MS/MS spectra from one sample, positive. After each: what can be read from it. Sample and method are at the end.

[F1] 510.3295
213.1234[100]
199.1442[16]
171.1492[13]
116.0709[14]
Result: [M+H]+ of C25H43N5O6; probably CC(C)C(N)C(=O)NC(C(=O)NC(C(=O)N1CCCC1C(=O)N1CCCC1C(=O)O)C(C)C)C(C)C or a near isomer. Likely class: Polypeptides. (p = 0.78). Elutes at 2.5 min.
Candidates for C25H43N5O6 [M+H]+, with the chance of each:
  CC(C)C(N)C(=O)NC(C(=O)NC(C(=O)N1CCCC1C(=O)N1CCCC1C(=O)O)C(C)C)C(C)C: 0.78
  other: 0.22

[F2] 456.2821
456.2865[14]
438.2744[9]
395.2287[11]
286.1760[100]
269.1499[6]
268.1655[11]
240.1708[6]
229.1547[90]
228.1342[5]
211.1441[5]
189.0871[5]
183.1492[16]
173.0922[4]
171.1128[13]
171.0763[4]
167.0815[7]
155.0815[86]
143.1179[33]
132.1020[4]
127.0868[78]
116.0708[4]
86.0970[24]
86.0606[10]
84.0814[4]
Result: [M+H]+ of C21H37N5O6; a weak lead is CCC(C)C(NC(=O)CNC(=O)C(CC(C)C)NC(=O)C1CCCN1C(=O)CN)C(=O)O or something close to it. Likely class: Polypeptides. (p = 0.50). Elutes at 2.8 min.

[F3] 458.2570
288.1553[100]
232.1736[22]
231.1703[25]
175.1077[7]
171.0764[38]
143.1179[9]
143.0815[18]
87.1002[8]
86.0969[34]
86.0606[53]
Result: By mass alone: 171.0764 C7H11N2O3+, 143.1179 C7H15N2O+, 143.0815 C6H11N2O2+, 86.0969 C5H12N+, 86.0606 C4H8NO+. Commonly read as 86.0969 (leucine or isoleucine immonium), though other structures fit. No confident formula. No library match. Elutes at 2.7 min.

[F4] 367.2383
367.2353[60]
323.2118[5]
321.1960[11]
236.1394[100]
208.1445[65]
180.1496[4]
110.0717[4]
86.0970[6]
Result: Precursor loses C2H6O to 321.1960. By mass alone: 86.0970 C5H12N+. No confident formula. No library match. Elutes at 3.5 min.

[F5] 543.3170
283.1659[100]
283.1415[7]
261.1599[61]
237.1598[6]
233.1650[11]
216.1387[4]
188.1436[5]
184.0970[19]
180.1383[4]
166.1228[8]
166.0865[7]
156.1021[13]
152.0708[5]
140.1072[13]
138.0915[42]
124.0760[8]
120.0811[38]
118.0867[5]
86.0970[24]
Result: By mass alone: 156.1021 C8H14NO2+, 140.1072 C8H14NO+, 138.0915 C8H12NO+, 120.0811 C8H10N+, 86.0970 C5H12N+. Commonly read as 120.0811 (phenylalanine immonium), 86.0970 (leucine or isoleucine immonium), though other structures fit. No confident formula. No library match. Elutes at 4.4 min.

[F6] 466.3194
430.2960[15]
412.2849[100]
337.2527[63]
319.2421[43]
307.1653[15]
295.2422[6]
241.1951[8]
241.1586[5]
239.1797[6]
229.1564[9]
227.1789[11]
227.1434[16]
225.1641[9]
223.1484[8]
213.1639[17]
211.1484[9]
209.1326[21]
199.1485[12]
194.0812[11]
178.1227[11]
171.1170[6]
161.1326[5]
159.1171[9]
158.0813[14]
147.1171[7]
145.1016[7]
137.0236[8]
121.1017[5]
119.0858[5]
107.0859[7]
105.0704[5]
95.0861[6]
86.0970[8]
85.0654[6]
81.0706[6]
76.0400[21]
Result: [M+H]+ of C26H43NO6, probably glycocholic acid, CC(CCC(=O)NCC(=O)O)C1CCC2C3C(O)CC4CC(O)CCC4(C)C3CC(O)C12C. Likely class: Steroids and steroid derivatives. (p = 0.70). Elutes at 4.7 min.
Candidates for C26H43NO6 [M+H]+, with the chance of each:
  glycocholic acid, CC(CCC(=O)NCC(=O)O)C1CCC2C3C(O)CC4CC(O)CCC4(C)C3CC(O)C12C: 0.70
  CC(CCC(=O)NCC(=O)O)C1CCC2C3(O)CCC4CC(O)CCC4(C)C3CC(O)C12C: 0.06
  other: 0.24

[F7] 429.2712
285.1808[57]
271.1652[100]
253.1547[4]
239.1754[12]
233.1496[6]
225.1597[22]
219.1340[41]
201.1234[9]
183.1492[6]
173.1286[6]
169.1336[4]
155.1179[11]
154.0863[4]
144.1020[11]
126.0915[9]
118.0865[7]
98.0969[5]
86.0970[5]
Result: Tentative composition C20H37N4O6+. A better scan would help confirm this. (p = 0.71). Elutes at 4.5 min.

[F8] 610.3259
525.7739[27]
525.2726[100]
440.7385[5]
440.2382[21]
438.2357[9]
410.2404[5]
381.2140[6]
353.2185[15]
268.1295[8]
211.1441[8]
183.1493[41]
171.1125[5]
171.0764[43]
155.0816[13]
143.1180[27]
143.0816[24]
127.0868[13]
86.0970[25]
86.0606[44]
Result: By mass alone: 171.0764 C7H11N2O3+, 143.1180 C7H15N2O+, 143.0816 C6H11N2O2+, 86.0970 C5H12N+, 86.0606 C4H8NO+. Commonly read as 86.0970 (leucine or isoleucine immonium), though other structures fit. No confident formula. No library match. Elutes at 2.6 min.

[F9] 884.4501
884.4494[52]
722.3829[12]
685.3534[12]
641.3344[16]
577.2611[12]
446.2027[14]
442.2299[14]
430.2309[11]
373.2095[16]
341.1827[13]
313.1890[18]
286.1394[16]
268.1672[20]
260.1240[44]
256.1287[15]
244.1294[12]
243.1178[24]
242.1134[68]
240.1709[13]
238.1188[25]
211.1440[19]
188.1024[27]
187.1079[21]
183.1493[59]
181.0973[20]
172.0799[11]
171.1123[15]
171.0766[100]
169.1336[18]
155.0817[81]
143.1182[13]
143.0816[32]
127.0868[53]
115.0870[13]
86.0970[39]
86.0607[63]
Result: By mass alone: 171.0766 C7H11N2O3+, 155.0817 C7H11N2O2+, 127.0868 C6H11N2O+, 86.0970 C5H12N+, 86.0607 C4H8NO+. Commonly read as 86.0970 (leucine or isoleucine immonium), though other structures fit. No confident formula. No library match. Elutes at 2.6 min.

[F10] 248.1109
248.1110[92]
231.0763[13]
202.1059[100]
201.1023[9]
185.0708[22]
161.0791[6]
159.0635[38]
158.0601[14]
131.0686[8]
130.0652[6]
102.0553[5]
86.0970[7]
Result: Precursor loses CH2O2 to 202.1059. Tentative composition C13H15N2O3+. What was isolated is the M+1 isotope of that ion. Elutes at 1.8 min.

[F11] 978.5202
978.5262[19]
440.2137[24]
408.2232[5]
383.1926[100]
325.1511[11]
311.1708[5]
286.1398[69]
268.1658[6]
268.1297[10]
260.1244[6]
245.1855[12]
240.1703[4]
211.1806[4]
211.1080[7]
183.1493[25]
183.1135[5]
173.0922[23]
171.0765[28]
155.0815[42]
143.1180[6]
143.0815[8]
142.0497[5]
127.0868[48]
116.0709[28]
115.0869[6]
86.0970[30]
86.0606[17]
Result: By mass alone: 171.0765 C7H11N2O3+, 155.0815 C7H11N2O2+, 127.0868 C6H11N2O+, 116.0709 C5H10NO2+, 86.0970 C5H12N+. Commonly read as 86.0970 (leucine or isoleucine immonium), though other structures fit. No confident formula. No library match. Elutes at 3.2 min.

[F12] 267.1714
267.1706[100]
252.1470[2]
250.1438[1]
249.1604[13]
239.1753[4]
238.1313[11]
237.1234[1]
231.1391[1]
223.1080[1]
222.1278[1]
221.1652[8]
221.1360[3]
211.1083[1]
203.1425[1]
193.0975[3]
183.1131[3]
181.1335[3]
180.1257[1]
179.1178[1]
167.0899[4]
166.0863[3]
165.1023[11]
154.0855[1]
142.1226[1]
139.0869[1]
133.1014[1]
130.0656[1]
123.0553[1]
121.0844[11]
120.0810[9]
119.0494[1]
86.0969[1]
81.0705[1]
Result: Precursor loses H2O to 249.1604, CH2O2 to 221.1652. Tentative composition C14H23N2O3+. (p = 0.79). Elutes at 4.7 min.

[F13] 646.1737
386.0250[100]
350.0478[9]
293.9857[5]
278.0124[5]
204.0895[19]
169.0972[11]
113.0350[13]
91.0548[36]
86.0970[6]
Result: By mass alone: 169.0972 C8H13N2O2+, 113.0350 C4H5N2O2+, 91.0548 C7H7+, 86.0970 C5H12N+. Commonly read as 91.0548 (benzyl or tropylium), though other structures fit. No confident formula. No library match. Elutes at 4.4 min.

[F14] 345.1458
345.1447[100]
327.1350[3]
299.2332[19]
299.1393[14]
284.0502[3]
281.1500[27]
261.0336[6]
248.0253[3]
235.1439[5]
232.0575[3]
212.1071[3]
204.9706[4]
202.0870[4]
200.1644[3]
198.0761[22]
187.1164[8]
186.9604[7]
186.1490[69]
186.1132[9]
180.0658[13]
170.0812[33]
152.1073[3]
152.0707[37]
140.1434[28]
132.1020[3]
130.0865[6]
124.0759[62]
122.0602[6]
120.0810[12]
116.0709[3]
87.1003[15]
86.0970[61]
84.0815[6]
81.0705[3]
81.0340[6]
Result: Precursor loses CH2O2 to 299.1393. Tentative composition C18H21N2O5+. (p = 0.86). Elutes at 3.8 min.

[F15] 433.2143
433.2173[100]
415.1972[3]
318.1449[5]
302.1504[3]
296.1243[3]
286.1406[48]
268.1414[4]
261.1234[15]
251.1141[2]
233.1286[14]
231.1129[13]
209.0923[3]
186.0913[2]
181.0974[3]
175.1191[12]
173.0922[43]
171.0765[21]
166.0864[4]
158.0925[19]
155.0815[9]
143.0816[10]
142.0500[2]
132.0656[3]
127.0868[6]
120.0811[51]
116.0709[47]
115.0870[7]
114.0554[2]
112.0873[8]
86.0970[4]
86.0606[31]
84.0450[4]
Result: By mass alone: 173.0922 C7H13N2O3+, 171.0765 C7H11N2O3+, 120.0811 C8H10N+, 116.0709 C5H10NO2+, 86.0606 C4H8NO+. Commonly read as 120.0811 (phenylalanine immonium), though other structures fit. No confident formula. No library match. Elutes at 2.0 min.

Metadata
Source: Alteromonas
Instrument: Q Exactive
Preparation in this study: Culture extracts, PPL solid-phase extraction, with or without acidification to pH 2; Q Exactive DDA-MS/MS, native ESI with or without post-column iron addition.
Sample metadata: medium: iron-free medium; extract: PPL SPE, not acidified; genotype: wild type; method: native ESI with post-column iron addition
Study: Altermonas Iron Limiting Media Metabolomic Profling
